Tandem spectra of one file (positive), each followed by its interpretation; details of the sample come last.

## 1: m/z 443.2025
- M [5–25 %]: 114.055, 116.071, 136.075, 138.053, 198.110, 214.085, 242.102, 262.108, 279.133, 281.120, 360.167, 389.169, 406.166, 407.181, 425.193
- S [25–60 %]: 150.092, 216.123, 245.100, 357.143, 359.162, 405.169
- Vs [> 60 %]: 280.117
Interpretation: Tentative composition C20H31N2O9+. (p = 0.72). tR 0.6 min.
Structure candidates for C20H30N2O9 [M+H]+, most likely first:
CC(C)C(NC(=O)C(Cc1ccc(O)cc1)NCC(=O)C(O)C(O)C(O)CO)C(=O)O (in silico) (6%)
CC(C)C(NC(=O)C(Cc1ccc(O)cc1)NCC1(O)OC(CO)C(O)C1O)C(=O)O (in silico) (5%)
something else (89%)
Fragment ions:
114.055 C5H8NO2+
116.071 C5H10NO2+
136.075 C8H10NO+
150.092 C9H12NO+
216.123 C10H18NO4+
242.102 C11H16NO5+
262.108 C14H16NO4+
280.117 C14H18NO5+
357.143 C19H21N2O5+
389.169 C20H25N2O6+
407.181 C20H27N2O7+
425.193 C20H29N2O8+

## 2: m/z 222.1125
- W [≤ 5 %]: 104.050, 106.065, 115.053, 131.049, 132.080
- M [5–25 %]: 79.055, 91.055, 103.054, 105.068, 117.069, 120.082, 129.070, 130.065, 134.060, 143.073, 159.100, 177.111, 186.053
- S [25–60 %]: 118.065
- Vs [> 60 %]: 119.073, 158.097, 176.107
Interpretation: Tentatively 2-(2-oxopropylamino)-3-phenylpropanoic acid, CC(=O)CNC(Cc1ccccc1)C(=O)O (C12H15NO3, [M+H]+). Class: Carboxylic acids and derivatives. (p = 0.63). tR 0.7 min.
Structure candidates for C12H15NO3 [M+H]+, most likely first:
2-(2-oxopropylamino)-3-phenylpropanoic acid, CC(=O)CNC(Cc1ccccc1)C(=O)O (63%)
something else (37%)
Fragment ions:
79.055 C6H7+
91.055 C7H7+
103.054 C8H7+
104.050 C7H6N+
117.069 C9H9+
118.065 C8H8N+
119.073 C8H9N+•
120.082 C8H10N+
129.070 C10H9+
130.065 C9H8N+
134.060 C8H8NO+
143.073 C10H9N+•
158.097 C11H12N+
176.107 C11H14NO+

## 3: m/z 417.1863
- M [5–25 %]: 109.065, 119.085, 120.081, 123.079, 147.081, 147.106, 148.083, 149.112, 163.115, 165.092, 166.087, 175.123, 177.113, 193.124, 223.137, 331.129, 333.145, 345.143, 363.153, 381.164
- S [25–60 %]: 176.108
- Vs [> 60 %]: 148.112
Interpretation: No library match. Formula: undetermined. Fragments with one fitting formula: 166.087 C9H12NO2+, 148.112 C10H14N+, 120.081 C8H10N+, 119.085 C9H11+, 109.065 C7H9O+. Often a marker: 120.081 (phenylalanine immonium); isomers are possible. tR 0.7 min.

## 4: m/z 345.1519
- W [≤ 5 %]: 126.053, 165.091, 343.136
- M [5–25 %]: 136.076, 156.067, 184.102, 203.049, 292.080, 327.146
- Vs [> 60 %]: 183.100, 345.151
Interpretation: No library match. Formula: undetermined. Losses from the precursor: C6H10O5 to 183.100. Fragments with one fitting formula: 136.076 C8H10NO+. tR 0.9 min.

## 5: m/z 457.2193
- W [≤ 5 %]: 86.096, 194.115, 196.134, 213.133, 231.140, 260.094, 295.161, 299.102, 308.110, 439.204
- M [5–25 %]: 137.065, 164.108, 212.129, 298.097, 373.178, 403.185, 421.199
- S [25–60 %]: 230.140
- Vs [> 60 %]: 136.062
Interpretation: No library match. Formula: undetermined. Losses from the precursor: 2 H2O to 421.199. Fragments with one fitting formula: 164.108 C10H14NO+, 136.062 C5H6N5+. Often a marker: 136.062 (protonated adenine); isomers are possible. tR 1.0 min.

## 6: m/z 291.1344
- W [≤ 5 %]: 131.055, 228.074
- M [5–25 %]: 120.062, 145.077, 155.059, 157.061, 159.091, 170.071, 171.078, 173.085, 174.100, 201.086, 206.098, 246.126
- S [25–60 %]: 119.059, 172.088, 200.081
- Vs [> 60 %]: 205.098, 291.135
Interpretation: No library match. Formula: undetermined. Losses from the precursor: C6H10O4 to 145.077. Fragments with one fitting formula: 170.071 C10H8N3+, 159.091 C10H11N2+, 157.061 C6H9N2O3+. tR 1.2 min.

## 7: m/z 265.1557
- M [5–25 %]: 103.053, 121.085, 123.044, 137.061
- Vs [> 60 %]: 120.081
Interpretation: Tentatively Phenylalanylvaline, CC(C)C(NC(=O)C(N)Cc1ccccc1)C(=O)O or a related isomer (C14H20N2O3, [M+H]+). Class: Carboxylic acids and derivatives. (p = 0.53). tR 1.6 min.
Fragment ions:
120.081 C8H10N+
123.044 C7H7O2+

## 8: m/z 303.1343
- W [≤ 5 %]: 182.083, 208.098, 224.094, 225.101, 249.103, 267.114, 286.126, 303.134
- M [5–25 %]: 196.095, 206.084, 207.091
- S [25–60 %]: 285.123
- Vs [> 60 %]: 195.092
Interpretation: Tentatively Aspergillspin B, OCC(O)C(O)CC(O)c1nccc2c1[nH]c1ccccc12 (C16H18N2O4, [M+H]+). (p = 0.63). tR 2.2 min.
Structure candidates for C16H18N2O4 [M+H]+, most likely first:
Aspergillspin B, OCC(O)C(O)CC(O)c1nccc2c1[nH]c1ccccc12 (63%)
something else (37%)
Fragment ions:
195.092 C13H11N2+
207.091 C14H11N2+
208.098 C11H14NO3+
285.123 C16H17N2O3+
303.134 C16H19N2O4+ (precursor)

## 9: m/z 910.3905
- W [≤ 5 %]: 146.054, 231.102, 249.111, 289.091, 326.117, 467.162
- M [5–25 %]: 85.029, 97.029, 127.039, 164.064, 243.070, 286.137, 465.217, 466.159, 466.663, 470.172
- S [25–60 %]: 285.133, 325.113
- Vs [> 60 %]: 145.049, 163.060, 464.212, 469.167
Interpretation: Tentatively OCC1OC(OCC2OC(OCCc3ccccc3)C(O)C(O)C2O)C(O)C(O)C1O or a related isomer (C20H30O11, [2M+NH4]+). Class: Organooxygen compounds. Another ion of the same compound would help confirm this. (p = 0.51). tR 3.1 min.
Fragment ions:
85.029 C4H5O2+
97.029 C5H5O2+
127.039 C6H7O3+
145.049 C6H9O4+
163.060 C6H11O5+
243.070 C7H15O9+
285.133 C14H21O6+
325.113 C12H21O10+
464.212 C20H34NO11+
466.159 C36H20N+
469.167 C32H23NO3+•

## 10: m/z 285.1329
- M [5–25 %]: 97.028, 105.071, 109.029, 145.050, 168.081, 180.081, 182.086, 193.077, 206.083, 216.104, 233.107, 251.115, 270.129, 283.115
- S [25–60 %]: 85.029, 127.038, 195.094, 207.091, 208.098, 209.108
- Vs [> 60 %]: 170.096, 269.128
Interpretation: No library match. Formula: undetermined. Fragments with one fitting formula: 170.096 C12H12N+. tR 3.1 min.

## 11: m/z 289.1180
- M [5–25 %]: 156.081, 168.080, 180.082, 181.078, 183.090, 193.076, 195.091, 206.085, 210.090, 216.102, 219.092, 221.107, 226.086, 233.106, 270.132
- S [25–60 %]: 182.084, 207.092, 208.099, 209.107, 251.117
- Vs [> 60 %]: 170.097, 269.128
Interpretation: C15H17N2O4+; most likely C15H16N2O4 as [M+H]+. No structure assigned. (p = 0.92). tR 3.1 min.
Structure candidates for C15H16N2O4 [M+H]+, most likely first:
O=C(O)CCC1NC(C(=O)O)Cc2c1[nH]c1ccccc21 (41%)
O=C(O)CCC1(C(=O)O)NCCc2c1[nH]c1ccccc21 (11%)
something else (48%)
Fragment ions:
156.081 C11H10N+
170.097 C12H12N+
180.082 C13H10N+
182.084 C12H10N2+•
193.076 C13H9N2+
206.085 C14H10N2+•
207.092 C14H11N2+
208.099 C14H12N2+•
209.107 C14H13N2+
210.090 C14H12NO+
216.102 C13H14NO2+
226.086 C14H12NO2+

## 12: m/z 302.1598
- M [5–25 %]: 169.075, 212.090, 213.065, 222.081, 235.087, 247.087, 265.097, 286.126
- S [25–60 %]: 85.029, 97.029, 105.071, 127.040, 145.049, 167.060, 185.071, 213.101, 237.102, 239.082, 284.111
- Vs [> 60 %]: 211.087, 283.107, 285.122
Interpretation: Composition C14H24NO6+; not identified further. Some main peaks are unassigned, so the spectrum may be mixed. tR 3.3 min.

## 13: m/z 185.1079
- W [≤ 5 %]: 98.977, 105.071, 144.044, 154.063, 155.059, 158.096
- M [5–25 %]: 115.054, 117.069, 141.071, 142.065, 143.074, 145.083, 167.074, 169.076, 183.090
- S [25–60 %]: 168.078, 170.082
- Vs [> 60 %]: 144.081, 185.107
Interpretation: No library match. Candidate ion formulas, none certain: C12H13N2+ (31% of fragment height). The first would be C12H12N2 as [M+H]+. If C12H13N2+: assigned ions: 169.076 C11H9N2+, 158.096 C11H12N+, 144.081 C10H10N+, 142.065 C10H8N+, 141.071 C11H9+, 115.054 C9H7+. tR 3.3 min.

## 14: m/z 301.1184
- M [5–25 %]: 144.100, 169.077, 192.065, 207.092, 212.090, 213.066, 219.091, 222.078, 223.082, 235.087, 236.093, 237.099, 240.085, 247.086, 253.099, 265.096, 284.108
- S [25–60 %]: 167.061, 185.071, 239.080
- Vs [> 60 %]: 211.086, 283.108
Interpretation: Tentatively 3,4,5-trihydroxy-1-(9H-pyrido[3,4-b]indol-1-yl)pentan-1-one, O=C(CC(O)C(O)CO)c1nccc2c1[nH]c1ccccc12 (C16H16N2O4, [M+H]+). Class: Harmala alkaloids. (p = 0.52). tR 3.3 min.
Structure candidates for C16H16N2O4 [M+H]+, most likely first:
3,4,5-trihydroxy-1-(9H-pyrido[3,4-b]indol-1-yl)pentan-1-one, O=C(CC(O)C(O)CO)c1nccc2c1[nH]c1ccccc12 (52%)
something else (48%)
Fragment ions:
167.061 C11H7N2+
169.077 C11H9N2+
185.071 C11H9N2O+
192.065 C10H10NO3+
207.092 C14H11N2+
211.086 C13H11N2O+
213.066 C12H9N2O2+
219.091 C15H11N2+
235.087 C15H11N2O+
237.099 C12H15NO4+•
265.096 C16H13N2O2+
283.108 C16H15N2O3+

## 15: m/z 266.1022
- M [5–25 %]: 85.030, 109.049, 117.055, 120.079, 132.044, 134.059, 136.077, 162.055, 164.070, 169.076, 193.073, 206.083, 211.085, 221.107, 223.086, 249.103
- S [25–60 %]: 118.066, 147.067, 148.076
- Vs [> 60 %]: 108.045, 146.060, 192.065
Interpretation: C13H16NO5+; most likely C13H15NO5 as [M+H]+. No structure assigned. (p = 0.90). tR 3.3 min.
Fragment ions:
108.045 C6H6NO+
117.055 C5H9O3+
132.044 C8H6NO+
134.059 C8H8NO+
146.060 C9H8NO+
148.076 C9H10NO+
162.055 C9H8NO2+
164.070 C9H10NO2+
192.065 C10H10NO3+
193.073 C10H11NO3+•

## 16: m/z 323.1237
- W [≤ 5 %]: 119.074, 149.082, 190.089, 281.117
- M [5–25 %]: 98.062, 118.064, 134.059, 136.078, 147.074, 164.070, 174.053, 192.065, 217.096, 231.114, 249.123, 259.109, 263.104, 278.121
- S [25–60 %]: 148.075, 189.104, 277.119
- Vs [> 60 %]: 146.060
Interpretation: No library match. Formula: undetermined. Losses from the precursor: CH2O2 to 277.119, CH2O2 + H2O to 259.109. tR 3.4 min.

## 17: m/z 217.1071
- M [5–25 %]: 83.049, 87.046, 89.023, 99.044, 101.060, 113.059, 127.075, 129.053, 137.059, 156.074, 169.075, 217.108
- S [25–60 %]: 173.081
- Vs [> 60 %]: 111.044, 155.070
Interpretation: Tentatively Lactone G (AA-DEG), O=C1CCCCC(=O)OCCOCCO1 (C10H16O5, [M+H]+). (p = 0.61). tR 3.4 min.
Structure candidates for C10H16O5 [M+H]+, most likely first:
Lactone G (AA-DEG), O=C1CCCCC(=O)OCCOCCO1 (61%)
something else (39%)
Fragment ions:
83.049 C5H7O+
89.023 C3H5O3+
99.044 C5H7O2+
101.060 C5H9O2+
111.044 C6H7O2+
113.059 C6H9O2+
127.075 C7H11O2+
155.070 C8H11O3+
173.081 C8H13O4+
217.108 C10H17O5+ (precursor)

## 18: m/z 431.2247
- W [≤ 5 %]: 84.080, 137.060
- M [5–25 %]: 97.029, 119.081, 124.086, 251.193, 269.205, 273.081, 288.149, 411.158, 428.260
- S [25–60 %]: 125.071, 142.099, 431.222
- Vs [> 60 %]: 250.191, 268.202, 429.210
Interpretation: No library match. Formula: undetermined. Fragments with one fitting formula: 125.071 C6H9N2O+, 124.086 C6H10N3+, 97.029 C5H5O2+. tR 3.6 min.

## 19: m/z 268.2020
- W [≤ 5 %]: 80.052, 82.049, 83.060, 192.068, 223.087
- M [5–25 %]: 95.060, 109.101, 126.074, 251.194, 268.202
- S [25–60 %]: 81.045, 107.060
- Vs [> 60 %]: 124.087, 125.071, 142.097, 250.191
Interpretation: Tentatively CCCCCCCC(=O)NC(CO)Cc1cnc[nH]1 (C14H25N3O2, [M+H]+). Class: Fatty Acyls. (p = 0.64). tR 3.7 min.
Structure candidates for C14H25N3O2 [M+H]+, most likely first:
CCCCCCCC(=O)NC(CO)Cc1cnc[nH]1 (64%)
something else (36%)
Fragment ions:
81.045 C4H5N2+
83.060 C4H7N2+
95.060 C5H7N2+
107.060 C6H7N2+
109.101 C8H13+
124.087 C6H10N3+
125.071 C6H9N2O+
142.097 C6H12N3O+
250.191 C14H24N3O+
268.202 C14H26N3O2+ (precursor)

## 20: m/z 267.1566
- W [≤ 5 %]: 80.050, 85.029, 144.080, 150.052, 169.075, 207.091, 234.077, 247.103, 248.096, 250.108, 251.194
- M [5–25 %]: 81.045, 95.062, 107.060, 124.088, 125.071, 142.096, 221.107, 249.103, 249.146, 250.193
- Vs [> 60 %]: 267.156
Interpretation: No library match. Formula: undetermined. Losses from the precursor: H2O to 249.146. Fragments with one fitting formula: 144.080 C10H10N+, 85.029 C4H5O2+. tR 3.8 min.

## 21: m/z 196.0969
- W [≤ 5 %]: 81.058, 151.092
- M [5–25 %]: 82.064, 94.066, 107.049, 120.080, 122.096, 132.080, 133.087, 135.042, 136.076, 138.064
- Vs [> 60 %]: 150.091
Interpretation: C10H14NO3+; most likely C10H13NO3 as [M+H]+. No structure assigned. (p = 0.86). tR 3.9 min.
Fragment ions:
82.064 C5H8N+
94.066 C6H8N+
107.049 C7H7O+
120.080 C8H10N+
122.096 C8H12N+
132.080 C9H10N+
136.076 C8H10NO+
150.091 C9H12NO+

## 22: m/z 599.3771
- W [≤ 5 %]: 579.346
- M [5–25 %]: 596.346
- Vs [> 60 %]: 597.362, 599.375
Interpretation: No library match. Formula: undetermined. tR 4.3 min.

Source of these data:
Species: Solanum lycopersicum
Mass spectrometer: maXis
Setting: Grocery Store
Strain: cherry tomato
Method: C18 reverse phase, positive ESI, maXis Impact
Organic: yes
Material: tomato fruit
Treatment: sundried
Extract: ethanol-water (19:1)
Study: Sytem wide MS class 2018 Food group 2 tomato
Tags: tomato, food, GFOP
Repository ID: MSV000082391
